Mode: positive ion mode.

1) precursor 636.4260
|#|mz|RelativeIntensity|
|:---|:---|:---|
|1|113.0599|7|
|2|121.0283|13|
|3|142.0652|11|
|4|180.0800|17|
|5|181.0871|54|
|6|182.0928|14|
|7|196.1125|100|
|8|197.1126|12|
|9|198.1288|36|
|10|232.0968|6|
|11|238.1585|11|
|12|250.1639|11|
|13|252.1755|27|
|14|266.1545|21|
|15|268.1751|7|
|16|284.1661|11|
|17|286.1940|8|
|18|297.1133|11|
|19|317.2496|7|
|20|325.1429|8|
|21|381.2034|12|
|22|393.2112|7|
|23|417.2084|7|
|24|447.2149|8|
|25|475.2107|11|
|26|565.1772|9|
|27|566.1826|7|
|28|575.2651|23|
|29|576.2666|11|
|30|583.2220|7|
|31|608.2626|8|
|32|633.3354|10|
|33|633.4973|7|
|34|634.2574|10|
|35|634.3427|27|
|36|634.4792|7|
Fragments with one fitting formula: 142.0652 C10H8N+, 113.0599 C6H9O2+. Observed at 10.5 min.

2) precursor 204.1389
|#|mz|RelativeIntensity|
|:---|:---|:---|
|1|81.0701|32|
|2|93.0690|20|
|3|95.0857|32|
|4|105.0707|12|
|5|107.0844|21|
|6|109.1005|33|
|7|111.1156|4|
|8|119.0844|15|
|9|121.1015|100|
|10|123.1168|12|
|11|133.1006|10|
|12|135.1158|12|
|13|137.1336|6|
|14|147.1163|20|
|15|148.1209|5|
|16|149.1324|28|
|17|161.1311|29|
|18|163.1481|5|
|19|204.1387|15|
Tentative composition C13H18NO+. This spectrum alone may not be enough to confirm it. (p = 0.76). Observed at 7.5 min.
Peak formulas, by exact mass: 81.0701 C6H9+ (C7H9NO lost); 93.0690 C7H9+ (C6H9NO lost); 95.0857 C7H11+ (C6H7NO lost); 105.0707 C8H9+ (C5H9NO lost); 109.1005 C8H13+ (C5H5NO lost); 121.1015 C9H13+ (C4H5NO lost); 123.1168 C9H15+ (C4H3NO lost); 133.1006 C10H13+ (C3H5NO lost); 135.1158 C10H15+ (C3H3NO lost); 147.1163 C11H15+ (C2H3NO lost); 149.1324 C11H17+ (C2HNO lost); 204.1387 precursor

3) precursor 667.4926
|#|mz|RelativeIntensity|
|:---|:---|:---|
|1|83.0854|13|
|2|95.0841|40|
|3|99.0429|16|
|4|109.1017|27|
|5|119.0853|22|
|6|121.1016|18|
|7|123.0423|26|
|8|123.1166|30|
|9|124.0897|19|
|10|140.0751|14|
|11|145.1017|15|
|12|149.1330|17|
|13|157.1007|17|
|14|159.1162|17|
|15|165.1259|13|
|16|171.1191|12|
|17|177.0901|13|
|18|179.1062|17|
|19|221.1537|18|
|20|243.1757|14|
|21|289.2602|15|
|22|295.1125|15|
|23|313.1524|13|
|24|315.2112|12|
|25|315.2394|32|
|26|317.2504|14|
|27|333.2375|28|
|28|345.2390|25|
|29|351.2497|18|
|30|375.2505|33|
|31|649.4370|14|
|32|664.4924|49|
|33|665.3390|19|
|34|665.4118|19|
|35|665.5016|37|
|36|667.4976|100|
Fragments with one fitting formula: 157.1007 C12H13+, 149.1330 C11H17+, 145.1017 C11H13+, 123.1166 C9H15+, 121.1016 C9H13+, 119.0853 C9H11+, 109.1017 C8H13+, 83.0854 C6H11+. Observed at 12.3 min.

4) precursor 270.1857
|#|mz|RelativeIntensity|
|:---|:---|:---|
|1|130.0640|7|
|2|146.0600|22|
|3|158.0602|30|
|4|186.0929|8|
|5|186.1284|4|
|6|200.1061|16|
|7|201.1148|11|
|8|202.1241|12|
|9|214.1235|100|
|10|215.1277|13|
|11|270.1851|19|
C18H24NO+; most likely C18H23NO as [M+H]+. No structure assigned. Likely class: Indoles and derivatives. (p = 0.82). Observed at 7.5 min.
Peak formulas, by exact mass: 146.0600 C9H8NO+ (C9H16 lost); 158.0602 C10H8NO+ (C8H16 lost); 186.1284 C13H16N+ (C5H8O lost); 200.1061 C13H14NO+ (C5H10 lost); 201.1148 C13H15NO+•; 214.1235 C14H16NO+ (C4H8 lost); 270.1851 precursor

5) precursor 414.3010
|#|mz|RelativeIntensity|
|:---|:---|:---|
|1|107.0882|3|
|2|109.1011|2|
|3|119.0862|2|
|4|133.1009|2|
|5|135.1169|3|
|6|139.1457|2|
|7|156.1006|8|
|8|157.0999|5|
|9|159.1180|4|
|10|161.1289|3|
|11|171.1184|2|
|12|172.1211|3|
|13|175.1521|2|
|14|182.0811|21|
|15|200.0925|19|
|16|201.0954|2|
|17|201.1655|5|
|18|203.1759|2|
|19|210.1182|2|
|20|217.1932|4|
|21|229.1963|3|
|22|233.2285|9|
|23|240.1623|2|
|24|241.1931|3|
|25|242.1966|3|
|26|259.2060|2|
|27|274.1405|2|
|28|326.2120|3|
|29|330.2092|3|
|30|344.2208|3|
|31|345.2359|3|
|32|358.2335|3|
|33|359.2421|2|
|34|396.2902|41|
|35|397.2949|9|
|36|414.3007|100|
C26H40NO3+; most likely C26H39NO3 as [M+H]+. No structure assigned. Likely class: Prenol lipids. (p = 0.86). Observed at 11.0 min.
Peak formulas, by exact mass: 109.1011 C8H13+; 119.0862 C9H11+; 133.1009 C10H13+; 135.1169 C10H15+; 182.0811 C9H12NO3+; 259.2060 C18H27O+ (C8H13NO2 lost); 326.2120 C21H28NO2+ (C5H12O lost); 344.2208 C21H30NO3+ (C5H10 lost); 396.2902 C26H38NO2+ (H2O lost); 414.3007 precursor
Structure candidates for C26H39NO3 [M+H]+, most likely first: Myceliothermophin A, CC=C(C)C1C(C)=CC2(C)CC(C)CCC2C1C(=O)C1=CC(O)(CC(C)C)NC1=O: 0.38; none of these: 0.62

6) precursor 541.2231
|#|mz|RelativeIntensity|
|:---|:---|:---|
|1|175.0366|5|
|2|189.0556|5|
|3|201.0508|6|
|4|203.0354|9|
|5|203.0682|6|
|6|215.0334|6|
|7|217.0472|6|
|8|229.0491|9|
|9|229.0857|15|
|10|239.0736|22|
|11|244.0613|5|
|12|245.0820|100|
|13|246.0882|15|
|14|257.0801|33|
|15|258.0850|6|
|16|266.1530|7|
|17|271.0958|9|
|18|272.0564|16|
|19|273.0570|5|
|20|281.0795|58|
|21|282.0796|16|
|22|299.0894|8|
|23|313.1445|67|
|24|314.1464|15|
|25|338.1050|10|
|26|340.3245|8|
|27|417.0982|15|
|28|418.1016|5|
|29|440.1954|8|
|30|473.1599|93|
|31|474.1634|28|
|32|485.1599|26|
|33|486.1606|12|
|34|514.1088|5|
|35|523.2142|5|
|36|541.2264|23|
C33H33O7+; most likely C33H32O7 as [M+H]+. No structure assigned. Observed at 8.4 min.

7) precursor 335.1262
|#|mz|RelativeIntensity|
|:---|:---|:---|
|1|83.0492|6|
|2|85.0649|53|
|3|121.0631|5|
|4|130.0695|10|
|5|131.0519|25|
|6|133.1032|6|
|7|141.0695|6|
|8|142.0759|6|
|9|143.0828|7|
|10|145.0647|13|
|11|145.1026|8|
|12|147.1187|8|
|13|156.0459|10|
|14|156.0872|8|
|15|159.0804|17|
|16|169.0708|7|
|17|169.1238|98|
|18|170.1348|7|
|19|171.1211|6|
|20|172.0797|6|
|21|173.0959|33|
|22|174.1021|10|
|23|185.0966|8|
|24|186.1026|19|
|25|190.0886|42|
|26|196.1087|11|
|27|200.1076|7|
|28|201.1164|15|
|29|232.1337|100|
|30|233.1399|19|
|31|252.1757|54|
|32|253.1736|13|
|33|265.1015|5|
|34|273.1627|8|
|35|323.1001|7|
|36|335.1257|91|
Fragments with one fitting formula: 141.0695 C11H9+, 85.0649 C5H9O+, 83.0492 C5H7O+. Observed at 7.8 min.

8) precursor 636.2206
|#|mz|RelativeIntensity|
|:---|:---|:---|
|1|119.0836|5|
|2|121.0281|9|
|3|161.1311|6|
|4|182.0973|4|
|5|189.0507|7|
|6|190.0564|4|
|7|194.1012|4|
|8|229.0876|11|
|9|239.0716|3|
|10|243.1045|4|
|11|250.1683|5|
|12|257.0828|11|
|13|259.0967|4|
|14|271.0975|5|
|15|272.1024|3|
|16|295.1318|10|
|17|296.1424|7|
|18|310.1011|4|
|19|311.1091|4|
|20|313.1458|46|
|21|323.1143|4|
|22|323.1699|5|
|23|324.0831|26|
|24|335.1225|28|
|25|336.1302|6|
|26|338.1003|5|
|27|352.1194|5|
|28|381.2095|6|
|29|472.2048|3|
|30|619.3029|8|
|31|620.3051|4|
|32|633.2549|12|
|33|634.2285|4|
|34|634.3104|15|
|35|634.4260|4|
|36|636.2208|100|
Tentative composition C35H35NNaO9+. This ion alone may not settle the call. (p = 0.65). Observed at 9.1 min.
Peak formulas, by exact mass: 121.0281 C7H5O2+; 182.0973 C13H12N+; 257.0828 C18H11NO+•; 259.0967 C15H15O4+; 271.0975 C17H14NNaO+•; 295.1318 C19H19O3+; 296.1424 C22H18N+; 311.1091 C13H20NaO7+; 313.1458 C22H19NO+•; 324.0831 C16H15NNaO5+; 338.1003 C17H17NNaO5+; 381.2095 C27H27NO+•; 636.2208 precursor

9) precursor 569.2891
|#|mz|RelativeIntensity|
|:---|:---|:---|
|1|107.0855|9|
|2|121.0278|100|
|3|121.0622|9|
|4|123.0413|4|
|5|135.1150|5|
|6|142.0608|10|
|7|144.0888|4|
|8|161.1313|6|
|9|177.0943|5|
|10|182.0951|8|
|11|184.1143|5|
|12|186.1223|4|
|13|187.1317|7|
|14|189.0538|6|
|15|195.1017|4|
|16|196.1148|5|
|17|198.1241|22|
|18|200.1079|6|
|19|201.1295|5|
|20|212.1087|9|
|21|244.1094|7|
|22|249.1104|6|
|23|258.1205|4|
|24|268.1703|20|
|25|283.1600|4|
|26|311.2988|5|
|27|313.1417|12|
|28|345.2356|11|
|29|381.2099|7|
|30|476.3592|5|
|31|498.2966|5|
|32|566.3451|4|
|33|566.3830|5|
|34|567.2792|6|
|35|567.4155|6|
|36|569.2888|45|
Fragments with one fitting formula: 142.0608 C5H8N3O2+, 107.0855 C8H11+. Observed at 11.7 min.

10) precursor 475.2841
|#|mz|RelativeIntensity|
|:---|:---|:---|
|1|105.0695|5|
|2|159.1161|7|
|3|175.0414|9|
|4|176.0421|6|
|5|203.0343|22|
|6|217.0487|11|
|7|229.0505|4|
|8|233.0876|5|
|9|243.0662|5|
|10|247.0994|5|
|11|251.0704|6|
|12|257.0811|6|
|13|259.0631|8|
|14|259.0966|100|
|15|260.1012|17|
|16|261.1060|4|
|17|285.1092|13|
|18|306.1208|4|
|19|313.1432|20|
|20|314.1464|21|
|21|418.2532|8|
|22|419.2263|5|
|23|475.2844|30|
Formula candidates: C23H43N2O6S+ (77% of fragment height). Observed at 10.3 min.

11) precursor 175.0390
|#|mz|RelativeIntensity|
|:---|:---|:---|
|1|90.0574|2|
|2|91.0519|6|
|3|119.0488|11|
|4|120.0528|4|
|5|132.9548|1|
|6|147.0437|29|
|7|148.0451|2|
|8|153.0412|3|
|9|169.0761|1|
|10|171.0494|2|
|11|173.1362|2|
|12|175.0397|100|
Composition C10H7O3+; not identified further. A better scan would help confirm this. (p = 0.98). Observed at 8.1 min.
Peak formulas, by exact mass: 119.0488 C8H7O+ (C2O2 lost); 147.0437 C9H7O2+ (CO lost); 175.0397 precursor

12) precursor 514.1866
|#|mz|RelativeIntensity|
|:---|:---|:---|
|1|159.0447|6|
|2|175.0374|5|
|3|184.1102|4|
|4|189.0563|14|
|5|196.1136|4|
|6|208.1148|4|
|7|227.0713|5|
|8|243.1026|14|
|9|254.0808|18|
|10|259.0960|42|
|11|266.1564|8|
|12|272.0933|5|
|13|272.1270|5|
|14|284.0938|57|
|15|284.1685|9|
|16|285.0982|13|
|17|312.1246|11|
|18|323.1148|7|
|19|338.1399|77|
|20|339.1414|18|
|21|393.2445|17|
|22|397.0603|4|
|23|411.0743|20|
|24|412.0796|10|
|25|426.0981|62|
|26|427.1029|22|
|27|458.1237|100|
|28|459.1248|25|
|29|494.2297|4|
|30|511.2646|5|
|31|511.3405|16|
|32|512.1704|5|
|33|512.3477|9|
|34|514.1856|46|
C30H28NO7+; most likely C30H27NO7 as [M+H]+. No structure assigned. Likely class: Quinolines and derivatives. (p = 0.80). Observed at 7.4 min.
Peak formulas, by exact mass: 159.0447 C10H7O2+; 254.0808 C15H12NO3+; 259.0960 C15H15O4+; 338.1399 C20H20NO4+ (C10H8O3 lost); 411.0743 C24H13NO6+•; 426.0981 C25H16NO6+ (C5H12O lost); 458.1237 C26H20NO7+ (C4H8 lost); 514.1856 precursor
Structure candidates for C30H27NO7 [M+H]+, most likely first: Acrimarine H, COc1cc2oc(=O)ccc2cc1C(C=C(C)C)c1c(OC)cc2c(c1O)c(=O)c1cccc(O)c1n2C: 0.15; none of these: 0.85

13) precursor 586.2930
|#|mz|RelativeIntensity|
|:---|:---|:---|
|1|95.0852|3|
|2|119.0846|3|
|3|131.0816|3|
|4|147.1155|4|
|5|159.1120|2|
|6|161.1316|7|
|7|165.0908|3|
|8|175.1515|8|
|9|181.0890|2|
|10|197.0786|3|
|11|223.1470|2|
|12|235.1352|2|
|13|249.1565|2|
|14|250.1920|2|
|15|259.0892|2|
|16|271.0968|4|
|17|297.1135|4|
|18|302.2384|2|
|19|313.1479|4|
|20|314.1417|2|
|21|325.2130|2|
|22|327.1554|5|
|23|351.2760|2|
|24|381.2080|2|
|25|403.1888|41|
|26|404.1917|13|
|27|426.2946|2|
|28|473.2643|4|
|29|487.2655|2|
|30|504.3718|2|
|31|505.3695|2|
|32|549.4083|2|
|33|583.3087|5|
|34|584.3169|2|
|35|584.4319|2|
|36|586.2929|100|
Fragments with one fitting formula: 131.0816 C5H11N2O2+, 95.0852 C7H11+. Observed at 10.9 min.

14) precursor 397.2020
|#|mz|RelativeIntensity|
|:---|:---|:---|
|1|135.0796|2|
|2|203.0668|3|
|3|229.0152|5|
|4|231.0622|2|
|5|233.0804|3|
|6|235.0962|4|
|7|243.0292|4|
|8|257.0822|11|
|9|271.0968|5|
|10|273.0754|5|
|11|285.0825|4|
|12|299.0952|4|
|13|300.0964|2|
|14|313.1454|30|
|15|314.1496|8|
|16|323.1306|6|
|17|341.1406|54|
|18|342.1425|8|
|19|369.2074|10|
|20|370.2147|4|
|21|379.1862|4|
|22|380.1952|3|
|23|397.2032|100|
Tentative composition C24H29O5+. A better scan would help confirm this. Observed at 9.8 min.

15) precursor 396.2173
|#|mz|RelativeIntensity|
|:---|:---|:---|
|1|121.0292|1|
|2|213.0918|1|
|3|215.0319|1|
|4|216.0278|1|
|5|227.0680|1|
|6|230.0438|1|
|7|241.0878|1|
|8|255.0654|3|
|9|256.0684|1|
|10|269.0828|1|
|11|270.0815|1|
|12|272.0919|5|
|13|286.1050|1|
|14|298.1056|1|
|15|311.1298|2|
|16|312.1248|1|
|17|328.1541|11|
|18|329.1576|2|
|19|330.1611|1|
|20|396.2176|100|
Precursor loses C5H8 to 328.1541. Formula candidates: C24H30NO4+ (45% of fragment height). Under C24H30NO4+: main product ions: 328.1541 C19H22NO4+, 272.0919 C15H14NO4+, 255.0654 C15H11O4+, 230.0438 C12H8NO4+, 213.0918 C14H13O2+, 121.0292 C7H5O2+. Observed at 7.2 min.

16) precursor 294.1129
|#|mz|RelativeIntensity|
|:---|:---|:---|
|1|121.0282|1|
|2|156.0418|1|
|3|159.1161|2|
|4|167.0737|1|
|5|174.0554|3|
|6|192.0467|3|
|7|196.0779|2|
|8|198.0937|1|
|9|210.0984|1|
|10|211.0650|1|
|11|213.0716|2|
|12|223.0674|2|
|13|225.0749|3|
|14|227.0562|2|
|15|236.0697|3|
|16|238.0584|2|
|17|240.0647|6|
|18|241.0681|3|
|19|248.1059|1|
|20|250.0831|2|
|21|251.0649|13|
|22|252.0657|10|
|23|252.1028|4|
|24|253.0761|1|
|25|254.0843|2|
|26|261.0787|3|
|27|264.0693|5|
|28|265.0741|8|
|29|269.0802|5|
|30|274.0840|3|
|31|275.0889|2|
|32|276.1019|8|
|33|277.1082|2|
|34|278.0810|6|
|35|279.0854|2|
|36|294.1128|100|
Tentative composition C18H16NO3+. Observed at 6.6 min.

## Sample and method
Source: Citrus sinensis
Instrument: maXis 4G
Preparation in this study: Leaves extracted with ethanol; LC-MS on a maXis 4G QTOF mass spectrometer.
This injection: method: maXis 4G LC-MS; material: leaf; extract: ethanol
Project: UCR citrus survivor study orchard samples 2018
